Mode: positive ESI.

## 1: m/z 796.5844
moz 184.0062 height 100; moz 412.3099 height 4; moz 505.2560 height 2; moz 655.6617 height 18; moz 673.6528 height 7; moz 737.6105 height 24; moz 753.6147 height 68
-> Ion formula probably C45H83NO8P+. This scan alone may not settle the call. Eluted at 3308 s.

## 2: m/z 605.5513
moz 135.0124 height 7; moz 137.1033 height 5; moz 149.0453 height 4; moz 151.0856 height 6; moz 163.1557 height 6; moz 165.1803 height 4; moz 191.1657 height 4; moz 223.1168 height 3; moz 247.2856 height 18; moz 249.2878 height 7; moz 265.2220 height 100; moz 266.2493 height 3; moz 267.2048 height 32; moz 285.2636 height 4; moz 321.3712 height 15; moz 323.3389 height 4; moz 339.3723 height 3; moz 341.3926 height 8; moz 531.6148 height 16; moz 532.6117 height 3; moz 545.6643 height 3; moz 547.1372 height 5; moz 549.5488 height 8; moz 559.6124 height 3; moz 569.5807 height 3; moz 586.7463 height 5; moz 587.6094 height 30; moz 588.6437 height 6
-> Ion formula probably C39H73O4+. Much of the strong signal is not assigned to this ion. Eluted at 3341 s.

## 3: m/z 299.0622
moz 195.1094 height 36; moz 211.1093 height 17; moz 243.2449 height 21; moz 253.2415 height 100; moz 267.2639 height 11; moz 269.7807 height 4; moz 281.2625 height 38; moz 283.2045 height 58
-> Ion formula probably C12H16N2O3PS+. This scan alone may not settle the call. Much of the strong signal is not assigned to this ion. Eluted at 3323 s.

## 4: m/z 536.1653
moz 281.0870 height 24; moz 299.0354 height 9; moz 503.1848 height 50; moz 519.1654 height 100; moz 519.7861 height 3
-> Reads as siloxane background ion. This scan alone may not settle the call. Eluted at 3310 s.

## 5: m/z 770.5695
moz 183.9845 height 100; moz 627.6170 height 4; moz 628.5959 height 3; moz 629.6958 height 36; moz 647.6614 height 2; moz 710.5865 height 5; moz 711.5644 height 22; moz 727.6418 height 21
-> Ion formula probably C43H81NO8P+. Much of the strong signal is not assigned to this ion. Eluted at 3280 s.

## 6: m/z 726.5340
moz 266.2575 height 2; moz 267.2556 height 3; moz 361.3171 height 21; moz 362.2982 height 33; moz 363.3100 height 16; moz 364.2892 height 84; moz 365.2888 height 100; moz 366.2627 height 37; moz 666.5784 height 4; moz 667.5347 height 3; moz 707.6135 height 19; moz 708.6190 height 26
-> Ion formula probably C41H75NO7P+. The selected precursor is its M+2 isotope peak. Eluted at 3335 s.

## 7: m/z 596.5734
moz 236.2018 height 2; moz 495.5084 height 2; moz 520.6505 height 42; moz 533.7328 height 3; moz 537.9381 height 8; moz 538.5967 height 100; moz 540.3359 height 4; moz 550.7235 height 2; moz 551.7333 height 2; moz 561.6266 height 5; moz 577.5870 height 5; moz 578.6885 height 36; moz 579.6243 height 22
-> Reads as inorganic or metal-containing ion. Eluted at 3344 s.

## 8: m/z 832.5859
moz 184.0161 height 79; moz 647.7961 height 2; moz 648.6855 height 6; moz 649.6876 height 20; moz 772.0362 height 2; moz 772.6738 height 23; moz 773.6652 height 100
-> Ion formula probably C48H83NO8P+. This scan alone may not settle the call. Much of the strong signal is not assigned to this ion. Eluted at 3276 s.

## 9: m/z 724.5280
moz 266.3323 height 3; moz 361.3733 height 34; moz 364.3212 height 100 ion C23H42NO2+; moz 583.6002 height 3; moz 706.6738 height 13
-> Ion formula C41H75NO7P+; adduct and structure open. This scan alone may not settle the call. Eluted at 3329 s.

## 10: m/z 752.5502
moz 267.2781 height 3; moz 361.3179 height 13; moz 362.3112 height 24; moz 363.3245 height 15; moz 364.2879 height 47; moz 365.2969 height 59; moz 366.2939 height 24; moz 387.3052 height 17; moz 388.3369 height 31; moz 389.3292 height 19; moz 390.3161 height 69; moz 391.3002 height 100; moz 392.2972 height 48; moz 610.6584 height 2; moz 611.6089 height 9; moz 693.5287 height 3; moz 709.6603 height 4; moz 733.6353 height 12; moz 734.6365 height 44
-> Ion formula C43H77NO7P+; adduct and structure open. The selected precursor is its M+2 isotope peak. Eluted at 3354 s.

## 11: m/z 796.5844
moz 184.0386 height 100 ion C11H6NO2+; moz 185.0359 height 2; moz 611.6247 height 3; moz 612.6437 height 14 ion C43H82N+; moz 613.7004 height 6; moz 654.7154 height 3; moz 655.6826 height 9; moz 735.6773 height 8; moz 736.6398 height 70; moz 737.6082 height 27; moz 753.6067 height 6
-> C45H83NO8P+; most likely C45H82NO8P as [M+H]+. No structure assigned. Class: Glycerophospholipids. Eluted at 3371 s.

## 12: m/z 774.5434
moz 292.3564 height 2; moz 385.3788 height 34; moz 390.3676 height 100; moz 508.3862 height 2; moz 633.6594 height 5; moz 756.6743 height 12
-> Ion formula C45H77NO7P+; adduct and structure open. This scan alone may not settle the call. Much of the strong signal is not assigned to this ion. Eluted at 3309 s.

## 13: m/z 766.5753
moz 184.0289 height 100 ion C8H9O3P+•; moz 480.4153 height 3; moz 526.4340 height 12; moz 625.6411 height 55; moz 668.6657 height 2
-> Ion formula probably C44H81NO7P+. This scan alone may not settle the call. Eluted at 3368 s.

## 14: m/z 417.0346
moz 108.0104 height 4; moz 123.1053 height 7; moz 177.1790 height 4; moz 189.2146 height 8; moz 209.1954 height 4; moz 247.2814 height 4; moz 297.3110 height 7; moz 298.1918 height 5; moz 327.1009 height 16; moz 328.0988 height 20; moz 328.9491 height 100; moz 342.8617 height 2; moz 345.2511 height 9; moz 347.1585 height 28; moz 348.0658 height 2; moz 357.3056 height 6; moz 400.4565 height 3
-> Reads as inorganic or metal-containing ion. This scan alone may not settle the call. Eluted at 3322 s.

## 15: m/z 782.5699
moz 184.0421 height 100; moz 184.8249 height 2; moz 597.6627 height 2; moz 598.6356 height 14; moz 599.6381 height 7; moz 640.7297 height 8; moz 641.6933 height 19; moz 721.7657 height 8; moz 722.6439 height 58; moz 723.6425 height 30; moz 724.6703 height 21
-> Ion formula probably C44H81NO8P+. This scan alone may not settle the call. Much of the strong signal is not assigned to this ion. Eluted at 3345 s.

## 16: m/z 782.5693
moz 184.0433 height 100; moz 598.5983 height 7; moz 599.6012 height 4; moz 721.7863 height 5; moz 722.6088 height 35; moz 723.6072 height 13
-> Ion formula probably C44H81NO8P+. Class: Glycerophospholipids. Eluted at 3275 s.

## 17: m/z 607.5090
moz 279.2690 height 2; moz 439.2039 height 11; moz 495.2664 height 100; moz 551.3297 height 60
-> Ion formula probably C41H67O3+. Another ion of the same compound would help confirm this. Much of the strong signal is not assigned to this ion. Eluted at 3301 s.

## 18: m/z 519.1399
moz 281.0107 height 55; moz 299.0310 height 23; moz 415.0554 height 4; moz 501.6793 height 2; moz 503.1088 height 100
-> Reads as siloxane background ion. This scan alone may not settle the call. Eluted at 3322 s.

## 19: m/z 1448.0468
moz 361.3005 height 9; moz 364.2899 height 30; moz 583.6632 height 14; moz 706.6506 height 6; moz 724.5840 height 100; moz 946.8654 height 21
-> Ion formula probably C82H149N2O14P2+. Another ion of the same compound would help confirm this. Much of the strong signal is not assigned to this ion. Eluted at 3338 s.

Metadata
Organism or sample type: Homo sapiens
Mass spectrometer: LTQ Orbitrap Velos
Run details: material: primary lung fibroblasts; method: lipidomics LC-MS/MS, positive mode, HSS T3, LTQ Orbitrap Velos; treatment: icMERS-CoV infection; time: 24 h
Dataset: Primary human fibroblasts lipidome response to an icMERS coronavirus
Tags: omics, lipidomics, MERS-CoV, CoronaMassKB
